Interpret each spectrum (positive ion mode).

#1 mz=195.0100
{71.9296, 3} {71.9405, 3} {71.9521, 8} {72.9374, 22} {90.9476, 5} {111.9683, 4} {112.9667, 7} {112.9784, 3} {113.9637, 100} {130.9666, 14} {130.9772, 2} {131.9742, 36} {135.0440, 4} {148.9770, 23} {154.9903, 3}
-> Likely inorganic or metal-containing ion. (p = 0.80). Retention time: 14.5 min.

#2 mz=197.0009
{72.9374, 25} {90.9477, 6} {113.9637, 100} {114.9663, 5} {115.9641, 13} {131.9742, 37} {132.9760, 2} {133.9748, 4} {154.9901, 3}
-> Likely inorganic or metal-containing ion. (p = 0.80). Retention time: 14.4 min.

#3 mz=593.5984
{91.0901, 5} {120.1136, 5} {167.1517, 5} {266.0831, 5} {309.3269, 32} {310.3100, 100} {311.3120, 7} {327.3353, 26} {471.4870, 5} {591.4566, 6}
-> [M+H]+ of C38H76N2O2; a weak lead is CCCCCCCCCCCCCCCCCC(=O)NCCNC(=O)CCCCCCCCCCCCCCCCC or something close to it. (p = 0.52). Retention time: 12.2 min.
Structure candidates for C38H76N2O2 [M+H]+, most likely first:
CCCCCCCCCCCCCCCCCC(=O)NCCNC(=O)CCCCCCCCCCCCCCCCC 44%
something else 56%

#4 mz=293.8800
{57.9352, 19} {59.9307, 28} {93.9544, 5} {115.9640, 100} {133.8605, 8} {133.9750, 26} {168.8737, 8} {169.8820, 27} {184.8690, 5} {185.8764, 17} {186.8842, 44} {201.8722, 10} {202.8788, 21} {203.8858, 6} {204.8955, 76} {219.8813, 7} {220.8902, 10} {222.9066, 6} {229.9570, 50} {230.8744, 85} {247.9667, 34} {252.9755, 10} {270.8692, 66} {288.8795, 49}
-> Likely inorganic or metal-containing ion. (p = 0.80). Retention time: 13.9 min.

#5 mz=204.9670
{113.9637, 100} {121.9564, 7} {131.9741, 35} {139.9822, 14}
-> Likely inorganic or metal-containing ion. (p = 0.65). Retention time: 14.5 min.

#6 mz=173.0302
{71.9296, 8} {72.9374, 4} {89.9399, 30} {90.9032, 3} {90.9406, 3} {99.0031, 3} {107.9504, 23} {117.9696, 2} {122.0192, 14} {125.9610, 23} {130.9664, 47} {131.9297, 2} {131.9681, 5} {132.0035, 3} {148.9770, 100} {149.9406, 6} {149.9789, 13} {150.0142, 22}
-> Likely inorganic or metal-containing ion. (p = 0.80). Retention time: 14.3 min.

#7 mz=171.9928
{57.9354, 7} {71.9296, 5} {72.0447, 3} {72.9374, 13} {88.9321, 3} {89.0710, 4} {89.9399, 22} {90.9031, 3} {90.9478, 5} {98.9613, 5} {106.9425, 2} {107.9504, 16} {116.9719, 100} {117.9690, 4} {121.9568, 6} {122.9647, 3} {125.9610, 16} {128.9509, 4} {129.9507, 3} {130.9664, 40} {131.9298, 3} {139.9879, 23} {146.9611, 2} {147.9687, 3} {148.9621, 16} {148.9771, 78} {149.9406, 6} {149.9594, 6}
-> Likely inorganic or metal-containing ion. (p = 0.80). Retention time: 14.0 min.

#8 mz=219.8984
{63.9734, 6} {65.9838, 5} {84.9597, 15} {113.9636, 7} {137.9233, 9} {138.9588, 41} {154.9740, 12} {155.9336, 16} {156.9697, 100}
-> Likely inorganic or metal-containing ion. (p = 0.80). Retention time: 14.3 min.

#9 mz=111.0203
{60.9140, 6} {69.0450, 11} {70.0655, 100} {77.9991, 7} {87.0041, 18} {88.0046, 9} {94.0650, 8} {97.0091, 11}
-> Not annotated. Retention time: 13.1 min.

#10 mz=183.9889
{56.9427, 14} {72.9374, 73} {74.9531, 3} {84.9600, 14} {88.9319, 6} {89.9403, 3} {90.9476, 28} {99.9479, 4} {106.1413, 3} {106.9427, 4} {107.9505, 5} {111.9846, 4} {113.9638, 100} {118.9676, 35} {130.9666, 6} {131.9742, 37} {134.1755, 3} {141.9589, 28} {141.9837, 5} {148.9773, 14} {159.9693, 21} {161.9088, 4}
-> Likely inorganic or metal-containing ion. (p = 0.80). Retention time: 14.8 min.

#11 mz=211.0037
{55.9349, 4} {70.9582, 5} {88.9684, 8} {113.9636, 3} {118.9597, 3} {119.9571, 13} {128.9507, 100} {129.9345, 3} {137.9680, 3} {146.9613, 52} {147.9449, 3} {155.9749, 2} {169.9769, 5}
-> Likely inorganic or metal-containing ion. (p = 0.80). Retention time: 14.1 min.

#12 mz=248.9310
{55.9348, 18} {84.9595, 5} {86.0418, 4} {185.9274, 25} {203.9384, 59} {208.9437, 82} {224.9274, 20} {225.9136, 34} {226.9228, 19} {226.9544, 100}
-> Likely inorganic or metal-containing ion. (p = 0.80). Retention time: 14.4 min.

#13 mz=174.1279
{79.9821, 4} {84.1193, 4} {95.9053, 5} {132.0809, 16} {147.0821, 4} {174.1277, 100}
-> Mass differences fit C3H6 to 132.0809. C12H16N+; most likely C12H15N as [M+H]+. No structure assigned. Retention time: 12.2 min.

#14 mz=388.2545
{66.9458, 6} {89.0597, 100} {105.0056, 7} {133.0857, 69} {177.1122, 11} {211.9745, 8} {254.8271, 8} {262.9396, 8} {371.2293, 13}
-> Mass differences fit NH3 to 371.2293. Likely Octaethylene glycol, OCCOCCOCCOCCOCCOCCOCCOCCO or a close isomer (C16H34O9, [M+NH4]+). Class: Organooxygen compounds. (p = 0.90). Retention time: 9.9 min.
Structure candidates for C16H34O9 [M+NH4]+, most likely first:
Octaethylene glycol, OCCOCCOCCOCCOCCOCCOCCOCCO 44%
something else 56%

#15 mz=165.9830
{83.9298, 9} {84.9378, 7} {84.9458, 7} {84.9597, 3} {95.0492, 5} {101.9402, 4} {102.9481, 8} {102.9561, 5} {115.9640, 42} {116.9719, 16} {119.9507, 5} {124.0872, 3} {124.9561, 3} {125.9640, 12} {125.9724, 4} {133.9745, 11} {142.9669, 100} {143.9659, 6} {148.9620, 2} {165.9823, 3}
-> Likely inorganic or metal-containing ion. (p = 0.80). Retention time: 10.5 min.

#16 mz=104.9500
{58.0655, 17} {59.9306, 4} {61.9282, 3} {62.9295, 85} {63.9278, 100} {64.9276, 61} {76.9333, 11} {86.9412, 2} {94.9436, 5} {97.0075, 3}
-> Likely inorganic or metal-containing ion. (p = 0.80). Retention time: 13.9 min.

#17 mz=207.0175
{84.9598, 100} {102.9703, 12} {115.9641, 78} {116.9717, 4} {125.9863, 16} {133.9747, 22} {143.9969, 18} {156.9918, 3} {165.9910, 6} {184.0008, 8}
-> Likely inorganic or metal-containing ion. (p = 0.80). Retention time: 14.3 min.

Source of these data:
Mass spectrometer: Q Exactive
Study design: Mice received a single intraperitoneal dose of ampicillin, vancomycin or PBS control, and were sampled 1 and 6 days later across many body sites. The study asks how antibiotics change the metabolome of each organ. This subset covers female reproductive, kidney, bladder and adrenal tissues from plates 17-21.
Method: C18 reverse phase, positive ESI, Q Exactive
Run type: blank
Dataset: ABX 3D Mouse Plates 17-21
Accession: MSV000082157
